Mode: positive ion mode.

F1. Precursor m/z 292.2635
big peaks [50-100%]: 292.263 [C19H34NO+ precursor]
mid-size peaks [10-50%]: 180.139 [C11H18NO+]
small peaks [0-10%]: 135.081 [C9H11O+], 242.162, 247.206 [C17H27O+], 146.105, 260.173, 214.167, 274.189, 145.101
Call: Ion C19H34NO+, likely [M+H]+ of C19H33NO; structure open. Estimated probability 0.84. Retention 8.7 min.

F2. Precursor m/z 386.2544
big peaks [50-100%]: 207.102 [C12H15O3+], 177.128 [C12H17O+ from *Cc1cc(C)c(O)c(C(C)(C)C)c1]
mid-size peaks [10-50%]: 87.044 [C4H7O2+], 121.065 [C8H9O+], 263.164, 313.164 [C16H25O6+ from *c1cc(CCC(=O)OCCOCCOCCO)cc(C)c1O], 163.076 [C10H11O2+]
small peaks [0-10%]: 133.086, 219.138, 89.060
Call: [M+NH4]+ of C20H32O6, probably Cc1cc(CCC(=O)OCCOCCOCCO)cc(C(C)(C)C)c1O. Class: Benzene and substituted derivatives. Estimated probability 0.80. Retention 8.8 min.
Structure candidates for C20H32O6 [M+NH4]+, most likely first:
Cc1cc(CCC(=O)OCCOCCOCCO)cc(C(C)(C)C)c1O 80%
not listed 20%

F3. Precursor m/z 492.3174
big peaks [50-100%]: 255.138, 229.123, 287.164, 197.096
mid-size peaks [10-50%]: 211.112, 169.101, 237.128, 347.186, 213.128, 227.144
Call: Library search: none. Ranked ion formulas (unconfirmed): C24H46NO9+ 0.63. Top candidate: [M+NH4]+ of C24H42O9. Under C24H46NO9+: peaks explained: 255.138 C17H19O2+, 237.128 C17H17O+, 229.123 C15H17O2+, 227.144 C16H19O+, 213.128 C15H17O+, 211.112 C15H15O+, 197.096 C14H13O+, 169.101 C13H13+. Retention 8.8 min.

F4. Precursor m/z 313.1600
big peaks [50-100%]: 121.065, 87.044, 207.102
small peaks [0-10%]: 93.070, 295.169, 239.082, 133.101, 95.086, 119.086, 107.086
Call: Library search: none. No formula scored well. By mass alone: 121.065 C8H9O+, 93.070 C7H9+, 87.044 C4H7O2+. Retention 8.8 min.

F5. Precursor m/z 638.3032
big peaks [50-100%]: 155.070 [C8H11O3+]
mid-size peaks [10-50%]: 259.118 [C12H19O6+], 87.044 [C4H7O2+], 173.081 [C8H13O4+], 241.107 [C12H17O5+], 345.155 [C16H25O8+]
small peaks [0-10%]: 191.092 [C8H15O5+], 277.128 [C12H21O7+], 105.055 [C4H9O3+], 363.164
Call: [M+NH4]+ of C28H44O15, probably CC(O)CC(=O)OC(C)CC(=O)OC(C)CC(=O)OC(C)CC(=O)OC(C)CC(=O)OC(C)CC(=O)OC(C)CC(=O)O. Class: Carboxylic acids and derivatives. Estimated probability 0.75. Retention 8.8 min.
Structure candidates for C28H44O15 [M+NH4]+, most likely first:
CC(O)CC(=O)OC(C)CC(=O)OC(C)CC(=O)OC(C)CC(=O)OC(C)CC(=O)OC(C)CC(=O)OC(C)CC(=O)O 75%
not listed 25%

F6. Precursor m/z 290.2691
big peaks [50-100%]: 242.248 [C15H32NO+]
mid-size peaks [10-50%]: 88.076 [C4H10NO+], 122.081 [C4H12NO3+], 241.144, 272.172
small peaks [0-10%]: 209.118, 212.152, 118.086 [C5H12NO2+], 227.128, 272.260
Call: Best ion formula, uncertain: C16H36NO3+. Estimated probability 0.85. Retention 8.8 min.
Structure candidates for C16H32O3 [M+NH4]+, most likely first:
16-hydroxypalmitic acid, O=C(O)CCCCCCCCCCCCCCCO 9%
hydroxyhexadecanoate, CCCCCCCCCCCCCCC(O)C(=O)O 3%
not listed 88%

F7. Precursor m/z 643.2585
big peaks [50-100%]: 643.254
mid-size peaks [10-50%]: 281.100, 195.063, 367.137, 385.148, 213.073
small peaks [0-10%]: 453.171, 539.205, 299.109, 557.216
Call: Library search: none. No formula scored well. Retention 8.8 min.

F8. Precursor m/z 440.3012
big peaks [50-100%]: 253.195, 281.190, 197.133 [C15H17+], 299.200, 109.101 [C8H13+], 169.101 [C13H13+], 145.101, 143.086 [C11H11+], 183.117 [C14H15+], 119.086 [C9H11+]
Call: Ion C24H42NO6+, likely [M+NH4]+ of C24H38O6; structure open. Estimated probability 0.99. Retention 8.9 min.

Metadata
Source given for the study: environmental samples
Acquired on: Q Exactive
Extract: solid-phase extraction (PPL)
Material: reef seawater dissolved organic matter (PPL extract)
Setting: coral reef, Moorea
Title: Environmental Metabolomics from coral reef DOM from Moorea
